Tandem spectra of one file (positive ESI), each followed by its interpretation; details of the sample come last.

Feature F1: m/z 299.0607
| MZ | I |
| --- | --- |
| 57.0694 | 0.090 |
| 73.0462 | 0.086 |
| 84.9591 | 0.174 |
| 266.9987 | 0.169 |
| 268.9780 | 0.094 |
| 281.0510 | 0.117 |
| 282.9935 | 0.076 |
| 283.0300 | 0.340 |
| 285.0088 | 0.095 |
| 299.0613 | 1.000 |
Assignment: Small ions: 57.0694 C4H9+. No confident formula. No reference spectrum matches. Retention time: 541 s.

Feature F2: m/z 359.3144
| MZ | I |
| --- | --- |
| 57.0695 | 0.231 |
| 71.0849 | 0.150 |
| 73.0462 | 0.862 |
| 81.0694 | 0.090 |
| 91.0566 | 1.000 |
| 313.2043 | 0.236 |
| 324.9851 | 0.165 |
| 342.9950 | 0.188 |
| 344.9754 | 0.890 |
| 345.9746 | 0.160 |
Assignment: The ion is C21H43O4+. Some main peaks are unassigned, so the spectrum may be mixed. Retention time: 541 s.

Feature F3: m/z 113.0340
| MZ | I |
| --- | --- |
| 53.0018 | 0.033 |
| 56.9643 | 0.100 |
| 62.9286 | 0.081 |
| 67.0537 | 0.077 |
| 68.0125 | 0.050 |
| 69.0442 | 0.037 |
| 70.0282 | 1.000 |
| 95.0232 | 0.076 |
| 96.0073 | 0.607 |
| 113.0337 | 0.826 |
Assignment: [M+H]+ of C4H4N2O2; best candidate, uncertain: Uracil, O=c1cc[nH]c(=O)[nH]1. Retention time: 542 s.
Assigned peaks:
68.0125 = C3H2NO+ loss of CH3NO
70.0282 = C3H4NO+ loss of HNCO
95.0232 = C4H3N2O+ loss of H2O
96.0073 = C4H2NO2+ loss of NH3
113.0337 = precursor
Structure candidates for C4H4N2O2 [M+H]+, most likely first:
Uracil, O=c1cc[nH]c(=O)[nH]1: 0.61
none of these: 0.39

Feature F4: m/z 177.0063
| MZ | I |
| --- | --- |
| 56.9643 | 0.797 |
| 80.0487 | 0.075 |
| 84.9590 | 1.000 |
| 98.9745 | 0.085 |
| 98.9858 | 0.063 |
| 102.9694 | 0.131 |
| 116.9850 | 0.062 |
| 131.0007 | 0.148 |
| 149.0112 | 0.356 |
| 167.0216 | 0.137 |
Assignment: Reads as calcium adduct ion (CaC4H9O5+). Retention time: 542 s.

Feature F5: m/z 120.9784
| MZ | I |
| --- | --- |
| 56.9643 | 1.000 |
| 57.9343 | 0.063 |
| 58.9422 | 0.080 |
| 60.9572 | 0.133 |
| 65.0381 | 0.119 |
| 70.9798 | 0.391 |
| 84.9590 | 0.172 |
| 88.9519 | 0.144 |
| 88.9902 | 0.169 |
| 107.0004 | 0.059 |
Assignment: Neutral losses: CH4O to 88.9519, C2H4O2 to 60.9572. No confident formula. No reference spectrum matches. Retention time: 542 s.

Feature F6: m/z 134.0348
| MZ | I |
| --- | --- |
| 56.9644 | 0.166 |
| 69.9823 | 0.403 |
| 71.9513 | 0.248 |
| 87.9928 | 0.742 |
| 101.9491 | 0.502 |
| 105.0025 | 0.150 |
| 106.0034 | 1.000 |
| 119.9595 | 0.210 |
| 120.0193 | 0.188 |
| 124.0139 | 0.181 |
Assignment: Neutral losses: C2H4 to 106.0034, C2H6O to 87.9928. No confident formula. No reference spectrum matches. Retention time: 542 s.

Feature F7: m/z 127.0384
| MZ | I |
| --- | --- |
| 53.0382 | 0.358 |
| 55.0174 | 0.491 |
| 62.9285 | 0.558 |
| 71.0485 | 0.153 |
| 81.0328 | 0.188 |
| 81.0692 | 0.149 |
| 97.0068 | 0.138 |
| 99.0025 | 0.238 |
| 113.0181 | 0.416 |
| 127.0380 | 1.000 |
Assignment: Tentative composition C6H7O3+. Retention time: 543 s.

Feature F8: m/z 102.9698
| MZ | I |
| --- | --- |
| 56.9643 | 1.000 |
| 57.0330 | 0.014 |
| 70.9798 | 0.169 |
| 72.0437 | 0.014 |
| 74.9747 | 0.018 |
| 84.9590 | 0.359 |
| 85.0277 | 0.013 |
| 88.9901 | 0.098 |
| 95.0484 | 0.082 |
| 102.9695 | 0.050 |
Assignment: Reads as calcium adduct ion (CaCH3O3+). Retention time: 543 s.

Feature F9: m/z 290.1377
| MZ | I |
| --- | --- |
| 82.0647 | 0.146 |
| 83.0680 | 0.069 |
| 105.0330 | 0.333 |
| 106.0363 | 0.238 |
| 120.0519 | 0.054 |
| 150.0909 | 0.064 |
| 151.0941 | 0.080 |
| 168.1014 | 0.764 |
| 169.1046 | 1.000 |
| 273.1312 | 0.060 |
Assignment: The ion is C16H20NO4+. Retention time: 543 s.
Assigned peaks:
82.0647 = C5H8N+
105.0330 = C7H5O+
150.0909 = C9H12NO+
168.1014 = C9H14NO2+

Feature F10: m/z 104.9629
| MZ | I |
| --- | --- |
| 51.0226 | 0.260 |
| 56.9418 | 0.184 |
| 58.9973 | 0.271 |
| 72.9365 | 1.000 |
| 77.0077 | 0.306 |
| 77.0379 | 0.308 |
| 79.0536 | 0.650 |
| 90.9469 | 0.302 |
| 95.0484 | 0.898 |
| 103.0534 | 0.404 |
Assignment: Neutral losses: CH4O to 72.9365. No confident formula. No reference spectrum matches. Retention time: 543 s.

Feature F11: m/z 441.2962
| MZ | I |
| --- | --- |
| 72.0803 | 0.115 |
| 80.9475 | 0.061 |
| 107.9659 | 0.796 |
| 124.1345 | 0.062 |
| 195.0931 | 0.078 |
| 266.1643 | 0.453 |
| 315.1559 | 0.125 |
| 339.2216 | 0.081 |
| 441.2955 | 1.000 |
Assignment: Tentative composition C26H42NaO4+. A better scan would help confirm this. Retention time: 543 s.

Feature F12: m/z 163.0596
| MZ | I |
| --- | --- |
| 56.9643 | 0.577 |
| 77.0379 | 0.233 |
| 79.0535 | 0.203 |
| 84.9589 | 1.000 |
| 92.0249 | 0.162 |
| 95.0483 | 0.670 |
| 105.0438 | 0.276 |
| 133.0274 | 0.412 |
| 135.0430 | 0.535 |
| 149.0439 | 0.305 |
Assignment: Tentative composition C6H11O5+. Some main peaks are unassigned, so the spectrum may be mixed. Retention time: 543 s.

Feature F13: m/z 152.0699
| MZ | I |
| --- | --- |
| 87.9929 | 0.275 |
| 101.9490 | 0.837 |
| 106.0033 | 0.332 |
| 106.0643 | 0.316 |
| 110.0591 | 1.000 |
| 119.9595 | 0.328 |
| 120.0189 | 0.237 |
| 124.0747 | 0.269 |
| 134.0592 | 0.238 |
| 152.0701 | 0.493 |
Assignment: Neutral losses: H2O to 134.0592, CO to 124.0747, C2H2O to 110.0591, CH2O2 to 106.0643. Small ions: 124.0747 C7H10NO+, 110.0591 C6H8NO+, 106.0643 C7H8N+. No confident formula. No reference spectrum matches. Retention time: 543 s.

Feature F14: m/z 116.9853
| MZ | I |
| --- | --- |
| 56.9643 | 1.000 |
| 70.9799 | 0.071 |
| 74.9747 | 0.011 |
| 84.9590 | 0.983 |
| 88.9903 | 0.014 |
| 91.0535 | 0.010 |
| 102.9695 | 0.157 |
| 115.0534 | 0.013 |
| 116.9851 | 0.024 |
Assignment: Likely inorganic or metal-containing ion. Retention time: 543 s.

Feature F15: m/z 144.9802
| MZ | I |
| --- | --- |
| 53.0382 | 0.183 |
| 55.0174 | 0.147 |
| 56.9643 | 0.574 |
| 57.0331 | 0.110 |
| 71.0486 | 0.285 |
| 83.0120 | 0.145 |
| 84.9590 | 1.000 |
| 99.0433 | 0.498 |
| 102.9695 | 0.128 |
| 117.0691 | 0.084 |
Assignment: Neutral losses: C2H2O to 102.9695, C2H4O2 to 84.9590. Small ions: 83.0120 C4H3O2+. No confident formula. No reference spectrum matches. Retention time: 544 s.

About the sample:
Source: Homo sapiens
MS platform: Orbitrap Fusion Lumos
This injection: extract: cold ethanol protein precipitation; method: C18 HSS T3, positive mode; material: plasma (NIST RM 8231 suite); group: suite 1 material B
Title: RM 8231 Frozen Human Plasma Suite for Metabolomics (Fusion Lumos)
